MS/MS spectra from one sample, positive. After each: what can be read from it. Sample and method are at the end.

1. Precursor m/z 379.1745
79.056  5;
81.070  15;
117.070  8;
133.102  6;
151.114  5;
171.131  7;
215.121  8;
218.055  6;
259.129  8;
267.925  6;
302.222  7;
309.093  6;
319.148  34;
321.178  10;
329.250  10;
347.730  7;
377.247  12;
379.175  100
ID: Composition C18H28NaO7+; not identified further. This scan alone may not settle the call. It comes off at 4.5 min.

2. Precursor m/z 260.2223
86.059  5;
95.084  4;
142.047  4;
156.175  14 C10H22N+;
163.146  4;
184.169  11;
185.109  4;
185.178  6;
198.186  100 C12H24NO+ loss of C2H6O2;
199.189  13;
206.993  4;
212.046  3;
213.115  5;
218.207  8;
219.210  3;
232.190  5 C12H26NO3+ loss of C2H4;
240.266  4;
260.221  16 C14H30NO3+ (precursor)
ID: Likely formula C14H29NO3 ([M+H]+, ion C14H30NO3+). This scan alone may not settle the call. It comes off at 4.5 min.
Possible structures for C14H29NO3 [M+H]+ (probability): 0.14 N-[2-(2-hydroxyethoxy)ethyl]decanamide, CCCCCCCCCC(=O)NCCOCCO; 0.05 N-[2-(2-hydroxyethoxy)ethyl]-N-octylacetamide, CCCCCCCCN(CCOCCO)C(C)=O; 0.04 N-[3-(2-hydroxyethoxy)propyl]nonanamide, CCCCCCCCC(=O)NCCCOCCO; 0.77 something else

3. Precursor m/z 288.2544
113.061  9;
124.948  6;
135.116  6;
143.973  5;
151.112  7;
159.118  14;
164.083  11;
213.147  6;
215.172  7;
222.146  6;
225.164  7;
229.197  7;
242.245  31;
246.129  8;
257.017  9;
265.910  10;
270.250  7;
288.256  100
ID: Composition C16H34NO3+; not identified further. This scan alone may not settle the call. It comes off at 4.7 min.

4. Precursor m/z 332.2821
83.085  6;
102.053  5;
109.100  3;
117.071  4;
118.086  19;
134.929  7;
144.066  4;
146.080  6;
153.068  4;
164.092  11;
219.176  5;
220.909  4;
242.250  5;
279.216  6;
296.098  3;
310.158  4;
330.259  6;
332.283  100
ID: Small ions: 118.086 C5H12NO2+, 117.071 C9H9+, 83.085 C6H11+. It comes off at 4.6 min.

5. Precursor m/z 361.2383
133.100  17;
143.086  9 C11H11+;
145.099  9;
159.116  12;
183.118  9 C14H15+;
211.148  11;
251.182  12;
269.190  31 C19H25O+ loss of C3H8O3;
279.210  17 C21H27+ loss of CH6O4;
297.222  56 C21H29O+ loss of CH2O2 + H2O;
298.224  21;
315.232  38 C21H31O2+ loss of CH2O2;
316.238  11;
325.218  51 C22H29O2+ loss of 2 H2O;
326.226  11 C22H30O2+•;
343.230  28 C22H31O3+ loss of H2O;
359.219  26;
361.238  100 C22H33O4+ (precursor)
ID: Composition C22H33O4+; not identified further. This scan alone may not settle the call. It comes off at 4.5 min.

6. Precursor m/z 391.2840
147.118  15 C11H15+;
162.107  7;
187.144  7;
193.120  7;
199.149  10 C15H19+;
209.127  8;
222.756  6;
235.048  7;
241.196  11 C18H25+;
243.178  11;
327.849  7;
349.014  6;
353.237  7;
355.264  100 C24H35O2+ loss of 2 H2O;
356.266  35;
371.262  23;
372.263  16;
373.276  28 C24H37O3+ loss of H2O
ID: Likely formula C24H38O4 ([M+H]+, ion C24H39O4+). It comes off at 4.6 min.

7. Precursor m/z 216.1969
86.059  3;
87.051  3;
148.973  3;
156.172  7;
170.156  6;
171.101  4;
174.186  100 C10H24NO+ loss of C2H2O;
175.187  7;
178.972  4;
198.188  15;
199.195  2;
216.197  84 C12H26NO2+ (precursor)
ID: Likely formula C12H25NO2 ([M+H]+, ion C12H26NO2+). This scan alone may not settle the call. It comes off at 4.4 min.
Possible structures for C12H25NO2 [M+H]+ (probability): 0.08 CC(=O)NCCCCCCCCCCO (in silico); 0.05 CCCCCCCCN(CCO)C(C)=O (in silico); 0.87 something else

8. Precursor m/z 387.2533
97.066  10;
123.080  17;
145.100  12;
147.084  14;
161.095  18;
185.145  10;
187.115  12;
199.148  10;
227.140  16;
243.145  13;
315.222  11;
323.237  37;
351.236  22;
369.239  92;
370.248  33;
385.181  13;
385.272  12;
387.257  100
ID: Ion formula probably C24H35O4+. It comes off at 4.7 min.

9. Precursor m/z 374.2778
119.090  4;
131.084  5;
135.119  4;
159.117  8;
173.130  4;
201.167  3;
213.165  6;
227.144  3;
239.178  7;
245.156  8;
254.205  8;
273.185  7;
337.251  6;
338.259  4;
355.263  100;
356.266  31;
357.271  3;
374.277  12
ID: Ion formula probably C24H37O3+. What was isolated is the M+1 isotope of that ion. It comes off at 4.6 min.

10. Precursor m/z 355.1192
86.057  7;
117.035  6;
131.049  7 C9H7O+;
132.967  9;
145.029  37 C9H5O2+;
159.113  6;
171.003  6;
177.055  100 C10H9O3+;
178.054  14;
185.025  8;
231.066  16 C13H11O4+;
259.095  13;
278.096  7;
279.156  6;
286.128  7;
303.679  8;
336.219  6;
337.102  8
ID: Likely formula C20H18O6 ([M+H]+, ion C20H19O6+). Class: Cinnamic acids and derivatives. It comes off at 4.5 min.

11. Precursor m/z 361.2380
175.113  12;
199.148  13;
212.152  13;
239.180  16 C18H23+;
267.181  21;
269.192  36 C19H25O+ loss of C3H8O3;
279.211  16 C21H27+ loss of CH6O4;
285.185  12 C19H25O2+ loss of C3H8O2;
297.222  94 C21H29O+ loss of CH2O2 + H2O;
298.225  21;
307.200  12;
315.235  63 C21H31O2+ loss of CH2O2;
325.218  53 C22H29O2+ loss of 2 H2O;
326.223  14;
343.224  43;
344.231  13;
359.221  52;
361.237  100 C22H33O4+ (precursor)
ID: Composition C22H33O4+; not identified further. This scan alone may not settle the call. It comes off at 4.5 min.

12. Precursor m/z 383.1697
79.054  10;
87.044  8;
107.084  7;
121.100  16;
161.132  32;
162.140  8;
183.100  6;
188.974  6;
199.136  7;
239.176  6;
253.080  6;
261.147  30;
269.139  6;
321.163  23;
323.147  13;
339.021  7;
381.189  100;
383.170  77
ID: Ion formula probably C17H28NaO8+. This scan alone may not settle the call. It comes off at 4.6 min.

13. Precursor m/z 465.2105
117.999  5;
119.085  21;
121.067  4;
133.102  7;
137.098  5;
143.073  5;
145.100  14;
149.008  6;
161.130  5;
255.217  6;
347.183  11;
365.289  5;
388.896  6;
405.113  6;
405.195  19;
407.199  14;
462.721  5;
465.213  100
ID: Ion formula probably C22H34NaO9+. It comes off at 4.7 min.

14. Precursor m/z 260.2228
88.047  3;
114.101  3;
116.070  3;
138.051  3;
156.179  10;
166.976  6;
173.096  3;
174.080  3;
186.094  2;
197.155  2;
197.816  4;
198.187  100 C12H24NO+ loss of C2H6O2;
199.191  11;
204.115  3;
218.209  5;
219.186  2;
248.126  3;
260.220  16 C14H30NO3+ (precursor)
ID: Likely formula C14H29NO3 ([M+H]+, ion C14H30NO3+). This scan alone may not settle the call. It comes off at 4.5 min.
Possible structures for C14H29NO3 [M+H]+ (probability): 0.14 N-[2-(2-hydroxyethoxy)ethyl]decanamide, CCCCCCCCCC(=O)NCCOCCO; 0.05 N-[2-(2-hydroxyethoxy)ethyl]-N-octylacetamide, CCCCCCCCN(CCOCCO)C(C)=O; 0.04 N-[3-(2-hydroxyethoxy)propyl]nonanamide, CCCCCCCCC(=O)NCCCOCCO; 0.77 something else

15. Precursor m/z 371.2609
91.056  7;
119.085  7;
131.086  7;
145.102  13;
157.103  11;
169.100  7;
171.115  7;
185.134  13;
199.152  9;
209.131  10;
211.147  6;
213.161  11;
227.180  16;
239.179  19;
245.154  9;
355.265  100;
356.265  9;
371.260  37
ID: Composition C24H35O3+; not identified further. This scan alone may not settle the call. It comes off at 4.6 min.

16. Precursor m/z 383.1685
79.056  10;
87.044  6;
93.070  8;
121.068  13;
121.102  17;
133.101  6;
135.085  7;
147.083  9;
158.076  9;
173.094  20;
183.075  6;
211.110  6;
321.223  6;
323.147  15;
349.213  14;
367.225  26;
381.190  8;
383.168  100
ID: Ion formula probably C17H28NaO8+. This scan alone may not settle the call. It comes off at 4.5 min.

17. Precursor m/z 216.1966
133.922  5;
156.174  9;
157.188  7;
157.809  3;
172.113  4;
174.186  100 C10H24NO+ loss of C2H2O;
175.187  5;
178.998  3;
181.039  4;
193.987  5;
195.034  3;
198.188  17;
216.197  85 C12H26NO2+ (precursor)
ID: Likely formula C12H25NO2 ([M+H]+, ion C12H26NO2+). This scan alone may not settle the call. It comes off at 4.4 min.
Possible structures for C12H25NO2 [M+H]+ (probability): 0.13 CC(=O)NCCCCCCCCCCO (in silico); 0.05 CCCCCCCCN(CCO)C(C)=O (in silico); 0.82 something else

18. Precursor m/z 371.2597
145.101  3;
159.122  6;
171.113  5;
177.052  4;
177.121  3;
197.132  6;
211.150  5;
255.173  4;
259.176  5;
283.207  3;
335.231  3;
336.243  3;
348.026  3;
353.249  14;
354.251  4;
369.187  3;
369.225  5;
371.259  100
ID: Ion formula probably C24H35O3+. Possibly formed in the source. It comes off at 4.6 min.

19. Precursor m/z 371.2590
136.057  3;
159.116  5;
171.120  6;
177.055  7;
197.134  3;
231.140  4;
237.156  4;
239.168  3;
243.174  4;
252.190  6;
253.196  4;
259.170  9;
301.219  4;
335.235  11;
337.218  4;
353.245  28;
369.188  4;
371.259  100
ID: Ion formula probably C24H35O3+. Possibly formed in the source. It comes off at 4.6 min.

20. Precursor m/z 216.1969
114.948  7;
121.066  6;
133.928  6;
134.106  7;
149.131  12;
156.176  28 C10H22N+ loss of C2H4O2;
174.186  96 C10H24NO+ loss of C2H2O;
175.184  11;
197.859  10;
199.094  8;
216.197  100 C12H26NO2+ (precursor)
ID: Likely formula C12H25NO2 ([M+H]+, ion C12H26NO2+). This scan alone may not settle the call. It comes off at 4.4 min.
Possible structures for C12H25NO2 [M+H]+ (probability): 0.13 CC(=O)NCCCCCCCCCCO (in silico); 0.04 CCCCCCCCN(CCO)C(C)=O (in silico); 0.83 something else

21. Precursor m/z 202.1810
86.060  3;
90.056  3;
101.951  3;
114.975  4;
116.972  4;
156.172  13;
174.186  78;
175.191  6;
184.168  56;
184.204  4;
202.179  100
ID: Losses from the precursor: CO to 174.186. Small ions: 174.186 C10H24NO+. It comes off at 4.3 min.

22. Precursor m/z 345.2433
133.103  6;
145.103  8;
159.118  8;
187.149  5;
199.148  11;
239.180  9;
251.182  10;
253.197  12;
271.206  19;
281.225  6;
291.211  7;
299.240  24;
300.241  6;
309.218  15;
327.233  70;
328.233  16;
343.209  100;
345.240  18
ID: Composition C22H33O3+; not identified further. It comes off at 4.8 min.

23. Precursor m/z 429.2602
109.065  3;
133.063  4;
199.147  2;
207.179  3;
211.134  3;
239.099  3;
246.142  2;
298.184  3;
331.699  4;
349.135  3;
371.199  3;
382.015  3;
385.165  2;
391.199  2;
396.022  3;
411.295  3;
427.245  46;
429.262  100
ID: Composition C24H38NaO5+; not identified further. This scan alone may not settle the call. It comes off at 4.3 min.

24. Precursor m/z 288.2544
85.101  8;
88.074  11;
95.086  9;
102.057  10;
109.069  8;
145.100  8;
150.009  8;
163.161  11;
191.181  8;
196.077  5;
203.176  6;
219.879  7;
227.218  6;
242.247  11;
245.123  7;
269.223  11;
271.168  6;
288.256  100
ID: Ion formula probably C16H34NO3+. It comes off at 4.7 min.

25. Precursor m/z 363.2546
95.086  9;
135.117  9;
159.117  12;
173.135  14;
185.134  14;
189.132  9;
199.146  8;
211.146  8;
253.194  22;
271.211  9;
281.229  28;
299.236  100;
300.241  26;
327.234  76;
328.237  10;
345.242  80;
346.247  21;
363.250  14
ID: Composition C22H35O4+; not identified further. This scan alone may not settle the call. It comes off at 4.5 min.

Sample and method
Sample origin: Homo sapiens
Acquired on: maXis impact HD
Study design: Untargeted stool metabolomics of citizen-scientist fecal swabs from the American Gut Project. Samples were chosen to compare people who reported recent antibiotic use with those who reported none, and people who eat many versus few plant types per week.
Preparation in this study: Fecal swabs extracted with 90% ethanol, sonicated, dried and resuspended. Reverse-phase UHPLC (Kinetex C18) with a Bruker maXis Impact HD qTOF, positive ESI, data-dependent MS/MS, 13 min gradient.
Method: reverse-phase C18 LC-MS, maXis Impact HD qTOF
Material: stool (fecal swab)
Extract: 90% ethanol-water
Title: American Gut Phase 1 - Metabolomics
